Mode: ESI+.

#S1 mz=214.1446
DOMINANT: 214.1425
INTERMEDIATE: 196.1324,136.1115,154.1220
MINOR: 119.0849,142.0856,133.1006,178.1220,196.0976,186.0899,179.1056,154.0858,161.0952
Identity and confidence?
Precursor loses H2O to 196.1324, 2 H2O to 178.1220, C2H4O2 to 154.1220. Fragments with one fitting formula: 154.1220 C9H16NO+, 142.0856 C7H12NO2+, 136.1115 C9H14N+. No confident formula. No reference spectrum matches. Retention time: 129 s.

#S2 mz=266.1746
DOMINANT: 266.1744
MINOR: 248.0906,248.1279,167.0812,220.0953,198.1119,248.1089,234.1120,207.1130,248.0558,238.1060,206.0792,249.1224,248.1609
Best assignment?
Composition C15H24NO3+; not identified further. This scan alone may not settle the call. Retention time: 130 s.

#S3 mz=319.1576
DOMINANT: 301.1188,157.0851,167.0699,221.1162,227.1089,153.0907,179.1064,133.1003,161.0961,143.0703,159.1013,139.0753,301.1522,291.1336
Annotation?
Fragments with one fitting formula: 159.1013 C8H15O3+, 157.0851 C8H13O3+, 153.0907 C9H13O2+, 139.0753 C8H11O2+, 133.1003 C10H13+. No confident formula. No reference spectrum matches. Retention time: 164 s.

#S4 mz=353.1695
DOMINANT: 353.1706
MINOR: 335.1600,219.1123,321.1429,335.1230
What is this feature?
Tentative composition C17H25N2O6+. This scan alone may not settle the call. Retention time: 168 s.

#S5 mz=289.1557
DOMINANT: 289.1541 [C16H21N2O3+ (precursor)]
INTERMEDIATE: 257.1275 [C15H17N2O2+ loss of CH4O]
MINOR: 271.1063,271.1458,229.1322 [C14H17N2O+ loss of C2H4O2],244.0958 [C14H14NO3+ loss of C2H7N],261.1218 [C14H17N2O3+ loss of C2H4],215.1054 [C14H15O2+ loss of C2H6N2O],261.1613,176.0910,279.0222,271.0712,229.0956,257.0887
Which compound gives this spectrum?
Tentatively COC(=O)c1ccc(C)cc1C1=NC(C)(C(C)C)C(=O)N1 (C16H20N2O3, [M+H]+). Retention time: 200 s.
Structure candidates for C16H20N2O3 [M+H]+, most likely first: COC(=O)c1ccc(C)cc1C1=NC(C)(C(C)C)C(=O)N1 (0.59); Imazamethabenz methyl (meta), COC(=O)c1cc(C)ccc1C1=NC(C)(C(C)C)C(=O)N1 (0.16); Rollipyrrole, C=CC1=C(C)C(=O)NC1(C=C1NC(=O)C(CC)=C1C)OC (0.06); CCC1=C(C)C(=O)NC1=Cc1[nH]c(C)c(C(=O)OC)c1C (0.04); something else (0.15)

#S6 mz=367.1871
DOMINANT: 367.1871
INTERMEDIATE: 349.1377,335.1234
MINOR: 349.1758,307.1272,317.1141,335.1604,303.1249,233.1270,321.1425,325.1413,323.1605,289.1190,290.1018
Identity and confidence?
Tentative composition C21H28NaO4+. Retention time: 207 s.

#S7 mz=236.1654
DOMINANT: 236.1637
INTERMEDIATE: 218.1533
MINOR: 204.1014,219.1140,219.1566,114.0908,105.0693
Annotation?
Precursor loses H2O to 218.1533. Fragments with one fitting formula: 114.0908 C6H12NO+, 105.0693 C8H9+. No confident formula. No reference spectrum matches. Retention time: 208 s.

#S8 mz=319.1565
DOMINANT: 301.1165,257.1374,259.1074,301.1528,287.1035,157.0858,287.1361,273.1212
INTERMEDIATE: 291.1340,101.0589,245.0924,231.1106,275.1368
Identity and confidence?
Fragments with one fitting formula: 157.0858 C8H13O3+, 101.0589 C5H9O2+. No confident formula. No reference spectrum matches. Retention time: 220 s.

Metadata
Source given for the study: environmental samples
Mass spectrometer: LTQ Orbitrap Elite
Sample metadata: setting: coastal pier, diel sampling; material: seawater dissolved organic matter; method: positive mode DDA LC-MS/MS, LTQ Orbitrap Elite; extract: PPL solid-phase extraction
Study: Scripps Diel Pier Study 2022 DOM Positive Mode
Tags: DOM, Non-targeted LC-MS/MS, marine, diel
